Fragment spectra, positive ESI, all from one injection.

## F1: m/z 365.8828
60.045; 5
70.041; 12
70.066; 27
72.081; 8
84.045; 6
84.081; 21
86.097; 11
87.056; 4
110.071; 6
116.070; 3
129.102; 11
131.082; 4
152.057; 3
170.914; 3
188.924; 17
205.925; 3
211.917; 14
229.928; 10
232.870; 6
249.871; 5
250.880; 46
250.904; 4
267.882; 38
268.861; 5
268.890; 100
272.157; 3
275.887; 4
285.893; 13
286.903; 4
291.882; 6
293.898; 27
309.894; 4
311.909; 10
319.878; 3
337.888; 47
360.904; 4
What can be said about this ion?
Reads as inorganic or metal-containing ion. Retention 1.9 min.

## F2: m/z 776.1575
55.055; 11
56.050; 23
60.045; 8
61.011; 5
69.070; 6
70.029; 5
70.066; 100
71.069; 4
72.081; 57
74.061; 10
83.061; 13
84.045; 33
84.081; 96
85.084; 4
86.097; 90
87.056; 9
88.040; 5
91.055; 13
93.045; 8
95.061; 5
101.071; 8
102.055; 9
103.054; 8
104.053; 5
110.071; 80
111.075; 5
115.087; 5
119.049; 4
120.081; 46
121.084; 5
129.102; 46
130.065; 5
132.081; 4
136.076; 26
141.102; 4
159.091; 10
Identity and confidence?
Small ions: 159.091 C10H11N2+, 130.065 C9H8N+, 120.081 C8H10N+, 110.071 C5H8N3+, 103.054 C8H7+, 102.055 C4H8NO2+, 101.071 C4H9N2O+, 95.061 C5H7N2+, 93.045 C5H5N2+, 91.055 C7H7+, 87.056 C3H7N2O+, 86.097 C5H12N+, 84.081 C5H10N+, 84.045 C4H6NO+, 83.061 C4H7N2+, 74.061 C3H8NO+, 72.081 C4H10N+, 70.066 C4H8N+, 69.070 C5H9+, 60.045 C2H6NO+, 56.050 C3H6N+, 55.055 C4H7+. Commonly read as 120.081 (phenylalanine immonium), 110.071 (histidine immonium), 86.097 (leucine or isoleucine immonium), though other structures fit. Formula: undetermined. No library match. Retention 2.5 min.

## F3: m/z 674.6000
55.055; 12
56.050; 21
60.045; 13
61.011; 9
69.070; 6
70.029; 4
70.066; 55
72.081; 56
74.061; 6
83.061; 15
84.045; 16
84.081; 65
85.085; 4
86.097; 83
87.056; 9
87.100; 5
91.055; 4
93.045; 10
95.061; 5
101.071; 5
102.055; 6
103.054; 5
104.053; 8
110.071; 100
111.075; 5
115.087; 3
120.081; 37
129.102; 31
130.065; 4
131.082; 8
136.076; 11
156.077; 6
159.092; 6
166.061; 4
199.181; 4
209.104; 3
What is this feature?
Small ions: 159.092 C10H11N2+, 156.077 C6H10N3O2+, 136.076 C8H10NO+, 131.082 C5H11N2O2+, 120.081 C8H10N+, 110.071 C5H8N3+, 102.055 C4H8NO2+, 101.071 C4H9N2O+, 95.061 C5H7N2+, 93.045 C5H5N2+, 87.056 C3H7N2O+, 86.097 C5H12N+, 84.081 C5H10N+, 84.045 C4H6NO+, 83.061 C4H7N2+, 74.061 C3H8NO+, 72.081 C4H10N+, 70.066 C4H8N+, 69.070 C5H9+, 60.045 C2H6NO+, 56.050 C3H6N+, 55.055 C4H7+. Commonly read as 120.081 (phenylalanine immonium), 110.071 (histidine immonium), 86.097 (leucine or isoleucine immonium), though other structures fit. Formula: undetermined. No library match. Retention 2.5 min.

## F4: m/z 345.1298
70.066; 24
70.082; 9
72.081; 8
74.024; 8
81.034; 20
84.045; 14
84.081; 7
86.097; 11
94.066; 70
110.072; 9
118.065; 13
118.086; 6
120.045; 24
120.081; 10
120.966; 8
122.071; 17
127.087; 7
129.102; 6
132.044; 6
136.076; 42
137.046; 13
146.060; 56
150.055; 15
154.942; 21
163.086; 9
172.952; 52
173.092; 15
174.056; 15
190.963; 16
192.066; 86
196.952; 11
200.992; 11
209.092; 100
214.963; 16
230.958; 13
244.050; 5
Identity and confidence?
Small ions: 173.092 C7H13N2O3+, 127.087 C6H11N2O+, 122.071 C6H8N3+, 120.081 C8H10N+, 118.086 C5H12NO2+, 118.065 C8H8N+, 110.072 C5H8N3+, 94.066 C6H8N+, 86.097 C5H12N+, 84.081 C5H10N+, 84.045 C4H6NO+, 81.034 C5H5O+, 74.024 C2H4NO2+, 72.081 C4H10N+, 70.066 C4H8N+. Commonly read as 70.066 (proline immonium), though other structures fit. Formula: undetermined. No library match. Retention 0.6 min.

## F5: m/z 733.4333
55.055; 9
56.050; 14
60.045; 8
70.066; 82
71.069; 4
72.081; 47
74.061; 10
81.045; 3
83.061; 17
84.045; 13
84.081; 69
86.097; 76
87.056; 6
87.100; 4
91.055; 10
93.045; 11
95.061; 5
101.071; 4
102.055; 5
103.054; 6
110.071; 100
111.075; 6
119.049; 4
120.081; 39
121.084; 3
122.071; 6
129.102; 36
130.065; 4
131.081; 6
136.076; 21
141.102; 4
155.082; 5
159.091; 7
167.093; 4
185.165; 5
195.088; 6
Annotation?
Small ions: 159.091 C10H11N2+, 131.081 C5H11N2O2+, 122.071 C6H8N3+, 120.081 C8H10N+, 110.071 C5H8N3+, 103.054 C8H7+, 102.055 C4H8NO2+, 95.061 C5H7N2+, 93.045 C5H5N2+, 91.055 C7H7+, 87.056 C3H7N2O+, 86.097 C5H12N+, 84.081 C5H10N+, 84.045 C4H6NO+, 83.061 C4H7N2+, 74.061 C3H8NO+, 72.081 C4H10N+, 70.066 C4H8N+, 60.045 C2H6NO+, 56.050 C3H6N+, 55.055 C4H7+. Commonly read as 120.081 (phenylalanine immonium), 110.071 (histidine immonium), 86.097 (leucine or isoleucine immonium), though other structures fit. Formula: undetermined. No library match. Retention 2.4 min.

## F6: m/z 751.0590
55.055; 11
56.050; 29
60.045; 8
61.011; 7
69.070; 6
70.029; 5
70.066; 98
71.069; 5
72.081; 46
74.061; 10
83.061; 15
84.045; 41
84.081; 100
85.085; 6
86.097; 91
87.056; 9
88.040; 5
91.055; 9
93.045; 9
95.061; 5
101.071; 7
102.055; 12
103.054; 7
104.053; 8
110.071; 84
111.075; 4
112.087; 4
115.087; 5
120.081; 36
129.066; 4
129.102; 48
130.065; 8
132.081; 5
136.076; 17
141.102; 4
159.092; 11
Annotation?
Small ions: 159.092 C10H11N2+, 130.065 C9H8N+, 120.081 C8H10N+, 110.071 C5H8N3+, 103.054 C8H7+, 102.055 C4H8NO2+, 101.071 C4H9N2O+, 95.061 C5H7N2+, 93.045 C5H5N2+, 91.055 C7H7+, 88.040 C3H6NO2+, 87.056 C3H7N2O+, 86.097 C5H12N+, 84.081 C5H10N+, 84.045 C4H6NO+, 83.061 C4H7N2+, 74.061 C3H8NO+, 72.081 C4H10N+, 70.066 C4H8N+, 69.070 C5H9+, 60.045 C2H6NO+, 56.050 C3H6N+, 55.055 C4H7+. Commonly read as 120.081 (phenylalanine immonium), 110.071 (histidine immonium), 86.097 (leucine or isoleucine immonium), though other structures fit. Formula: undetermined. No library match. Retention 2.5 min.

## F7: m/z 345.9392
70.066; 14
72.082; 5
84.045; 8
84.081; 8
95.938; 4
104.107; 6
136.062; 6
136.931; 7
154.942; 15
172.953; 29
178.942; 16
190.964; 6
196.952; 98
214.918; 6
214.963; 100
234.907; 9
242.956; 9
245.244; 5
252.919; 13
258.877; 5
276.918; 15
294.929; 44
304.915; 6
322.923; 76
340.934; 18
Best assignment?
Reads as inorganic or metal-containing ion. Retention 1.4 min.

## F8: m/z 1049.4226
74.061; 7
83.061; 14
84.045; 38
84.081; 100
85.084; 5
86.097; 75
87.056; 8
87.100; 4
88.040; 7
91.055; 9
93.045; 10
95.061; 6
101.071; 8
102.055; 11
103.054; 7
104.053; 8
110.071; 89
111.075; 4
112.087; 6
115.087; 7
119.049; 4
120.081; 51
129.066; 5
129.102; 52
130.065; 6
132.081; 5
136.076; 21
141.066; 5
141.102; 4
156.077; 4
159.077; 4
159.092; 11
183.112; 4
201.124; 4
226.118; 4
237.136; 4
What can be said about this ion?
Small ions: 159.092 C10H11N2+, 130.065 C9H8N+, 129.066 C5H9N2O2+, 120.081 C8H10N+, 115.087 C5H11N2O+, 112.087 C5H10N3+, 110.071 C5H8N3+, 103.054 C8H7+, 102.055 C4H8NO2+, 101.071 C4H9N2O+, 95.061 C5H7N2+, 93.045 C5H5N2+, 91.055 C7H7+, 88.040 C3H6NO2+, 87.056 C3H7N2O+, 86.097 C5H12N+, 84.081 C5H10N+, 84.045 C4H6NO+, 83.061 C4H7N2+, 74.061 C3H8NO+. Commonly read as 120.081 (phenylalanine immonium), 110.071 (histidine immonium), 86.097 (leucine or isoleucine immonium), though other structures fit. Formula: undetermined. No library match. Retention 2.5 min.

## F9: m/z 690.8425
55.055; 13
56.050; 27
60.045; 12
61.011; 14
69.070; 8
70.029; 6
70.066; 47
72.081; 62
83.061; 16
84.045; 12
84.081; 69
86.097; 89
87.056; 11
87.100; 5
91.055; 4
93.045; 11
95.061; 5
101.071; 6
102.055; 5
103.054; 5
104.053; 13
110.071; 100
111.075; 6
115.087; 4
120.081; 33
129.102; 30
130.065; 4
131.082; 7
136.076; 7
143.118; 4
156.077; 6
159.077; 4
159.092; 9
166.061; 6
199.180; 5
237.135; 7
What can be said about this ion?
Small ions: 159.092 C10H11N2+, 156.077 C6H10N3O2+, 131.082 C5H11N2O2+, 120.081 C8H10N+, 110.071 C5H8N3+, 101.071 C4H9N2O+, 95.061 C5H7N2+, 93.045 C5H5N2+, 87.056 C3H7N2O+, 86.097 C5H12N+, 84.081 C5H10N+, 84.045 C4H6NO+, 83.061 C4H7N2+, 72.081 C4H10N+, 70.066 C4H8N+, 70.029 C3H4NO+, 69.070 C5H9+, 60.045 C2H6NO+, 56.050 C3H6N+, 55.055 C4H7+. Commonly read as 120.081 (phenylalanine immonium), 110.071 (histidine immonium), 86.097 (leucine or isoleucine immonium), though other structures fit. Formula: undetermined. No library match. Retention 2.5 min.

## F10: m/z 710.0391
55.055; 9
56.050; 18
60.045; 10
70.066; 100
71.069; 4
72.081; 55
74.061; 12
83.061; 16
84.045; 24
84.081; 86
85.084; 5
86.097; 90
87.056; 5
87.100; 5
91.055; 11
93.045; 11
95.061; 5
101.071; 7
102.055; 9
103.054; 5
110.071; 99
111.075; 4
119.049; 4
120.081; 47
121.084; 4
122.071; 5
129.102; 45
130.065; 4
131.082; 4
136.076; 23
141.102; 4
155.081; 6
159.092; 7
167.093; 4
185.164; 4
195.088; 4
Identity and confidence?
Small ions: 159.092 C10H11N2+, 122.071 C6H8N3+, 120.081 C8H10N+, 110.071 C5H8N3+, 103.054 C8H7+, 102.055 C4H8NO2+, 101.071 C4H9N2O+, 95.061 C5H7N2+, 93.045 C5H5N2+, 91.055 C7H7+, 87.056 C3H7N2O+, 86.097 C5H12N+, 84.081 C5H10N+, 84.045 C4H6NO+, 83.061 C4H7N2+, 74.061 C3H8NO+, 72.081 C4H10N+, 70.066 C4H8N+, 60.045 C2H6NO+, 56.050 C3H6N+, 55.055 C4H7+. Commonly read as 120.081 (phenylalanine immonium), 110.071 (histidine immonium), 86.097 (leucine or isoleucine immonium), though other structures fit. Formula: undetermined. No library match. Retention 2.4 min.

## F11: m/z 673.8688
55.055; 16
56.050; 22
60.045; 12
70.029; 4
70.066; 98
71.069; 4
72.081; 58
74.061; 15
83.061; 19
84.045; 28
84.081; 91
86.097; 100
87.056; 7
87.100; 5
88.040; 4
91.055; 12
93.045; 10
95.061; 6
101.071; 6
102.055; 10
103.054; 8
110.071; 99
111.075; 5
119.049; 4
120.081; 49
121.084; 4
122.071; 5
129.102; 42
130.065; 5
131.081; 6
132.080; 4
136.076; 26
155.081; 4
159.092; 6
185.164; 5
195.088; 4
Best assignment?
Small ions: 159.092 C10H11N2+, 131.081 C5H11N2O2+, 130.065 C9H8N+, 122.071 C6H8N3+, 120.081 C8H10N+, 110.071 C5H8N3+, 103.054 C8H7+, 102.055 C4H8NO2+, 101.071 C4H9N2O+, 95.061 C5H7N2+, 93.045 C5H5N2+, 91.055 C7H7+, 87.056 C3H7N2O+, 86.097 C5H12N+, 84.081 C5H10N+, 84.045 C4H6NO+, 83.061 C4H7N2+, 74.061 C3H8NO+, 72.081 C4H10N+, 70.066 C4H8N+, 60.045 C2H6NO+, 56.050 C3H6N+, 55.055 C4H7+. Commonly read as 120.081 (phenylalanine immonium), 110.071 (histidine immonium), 86.097 (leucine or isoleucine immonium), though other structures fit. Formula: undetermined. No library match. Retention 2.4 min.

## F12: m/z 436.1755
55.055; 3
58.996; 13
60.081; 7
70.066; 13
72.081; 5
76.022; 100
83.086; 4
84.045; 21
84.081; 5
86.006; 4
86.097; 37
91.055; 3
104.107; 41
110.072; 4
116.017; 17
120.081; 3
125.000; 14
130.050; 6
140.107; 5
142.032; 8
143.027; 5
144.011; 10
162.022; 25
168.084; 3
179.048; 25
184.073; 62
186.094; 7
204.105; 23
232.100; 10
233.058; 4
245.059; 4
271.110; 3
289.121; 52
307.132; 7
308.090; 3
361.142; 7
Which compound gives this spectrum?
Small ions: 130.050 C5H8NO3+, 104.107 C5H14NO+, 86.097 C5H12N+, 84.081 C5H10N+, 84.045 C4H6NO+, 72.081 C4H10N+, 70.066 C4H8N+, 60.081 C3H10N+. Commonly read as 104.107 (choline), 84.045 (glutamate or glutamine fragment), though other structures fit. Formula: undetermined. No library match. Retention 2.3 min.

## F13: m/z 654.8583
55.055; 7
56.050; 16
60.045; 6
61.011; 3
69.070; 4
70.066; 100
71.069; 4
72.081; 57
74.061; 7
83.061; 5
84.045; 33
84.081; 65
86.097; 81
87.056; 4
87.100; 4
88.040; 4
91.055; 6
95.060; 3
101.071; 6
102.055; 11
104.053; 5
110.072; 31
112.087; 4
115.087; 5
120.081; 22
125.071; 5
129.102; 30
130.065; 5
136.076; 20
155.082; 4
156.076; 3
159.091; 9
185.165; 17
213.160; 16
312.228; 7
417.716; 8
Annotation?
Small ions: 159.091 C10H11N2+, 130.065 C9H8N+, 120.081 C8H10N+, 110.072 C5H8N3+, 102.055 C4H8NO2+, 101.071 C4H9N2O+, 91.055 C7H7+, 86.097 C5H12N+, 84.081 C5H10N+, 84.045 C4H6NO+, 74.061 C3H8NO+, 72.081 C4H10N+, 70.066 C4H8N+, 60.045 C2H6NO+, 56.050 C3H6N+, 55.055 C4H7+. Commonly read as 120.081 (phenylalanine immonium), 110.072 (histidine immonium), 84.081 (lysine or pipecolate immonium), though other structures fit. Formula: undetermined. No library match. Retention 2.4 min.

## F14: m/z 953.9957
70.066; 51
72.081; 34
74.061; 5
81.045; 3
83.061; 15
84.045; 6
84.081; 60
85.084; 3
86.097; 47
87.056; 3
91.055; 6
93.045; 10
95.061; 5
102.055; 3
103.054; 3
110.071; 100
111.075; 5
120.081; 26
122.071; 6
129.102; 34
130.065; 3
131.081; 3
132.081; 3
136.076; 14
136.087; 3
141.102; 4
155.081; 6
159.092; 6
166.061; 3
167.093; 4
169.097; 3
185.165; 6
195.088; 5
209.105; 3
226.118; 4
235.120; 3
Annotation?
Small ions: 159.092 C10H11N2+, 122.071 C6H8N3+, 120.081 C8H10N+, 110.071 C5H8N3+, 93.045 C5H5N2+, 91.055 C7H7+, 86.097 C5H12N+, 84.081 C5H10N+, 84.045 C4H6NO+, 83.061 C4H7N2+, 72.081 C4H10N+, 70.066 C4H8N+. Commonly read as 120.081 (phenylalanine immonium), 110.071 (histidine immonium), 86.097 (leucine or isoleucine immonium), though other structures fit. Formula: undetermined. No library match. Retention 2.4 min.

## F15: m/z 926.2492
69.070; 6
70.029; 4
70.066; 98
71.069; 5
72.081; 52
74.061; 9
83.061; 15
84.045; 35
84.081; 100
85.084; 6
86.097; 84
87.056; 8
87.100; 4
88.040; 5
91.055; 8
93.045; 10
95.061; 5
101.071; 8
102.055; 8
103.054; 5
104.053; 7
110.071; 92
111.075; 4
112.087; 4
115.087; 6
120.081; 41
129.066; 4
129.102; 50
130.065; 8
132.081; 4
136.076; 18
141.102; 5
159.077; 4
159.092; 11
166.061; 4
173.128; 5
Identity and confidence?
Small ions: 159.092 C10H11N2+, 130.065 C9H8N+, 120.081 C8H10N+, 115.087 C5H11N2O+, 110.071 C5H8N3+, 103.054 C8H7+, 102.055 C4H8NO2+, 101.071 C4H9N2O+, 95.061 C5H7N2+, 93.045 C5H5N2+, 91.055 C7H7+, 87.056 C3H7N2O+, 86.097 C5H12N+, 84.081 C5H10N+, 84.045 C4H6NO+, 83.061 C4H7N2+, 74.061 C3H8NO+, 72.081 C4H10N+, 70.066 C4H8N+, 69.070 C5H9+. Commonly read as 120.081 (phenylalanine immonium), 110.071 (histidine immonium), 86.097 (leucine or isoleucine immonium), though other structures fit. Formula: undetermined. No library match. Retention 2.5 min.

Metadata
Organism or sample type: Golden Syrian hamster
Acquired on: Q Exactive Plus
Study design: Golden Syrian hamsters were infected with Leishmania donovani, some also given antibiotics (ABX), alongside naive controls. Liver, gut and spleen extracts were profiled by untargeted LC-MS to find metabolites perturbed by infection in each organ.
Material: spleen
Health: infected with Leishmania donovani
Method: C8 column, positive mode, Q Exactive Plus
Treatment: antibiotics
Data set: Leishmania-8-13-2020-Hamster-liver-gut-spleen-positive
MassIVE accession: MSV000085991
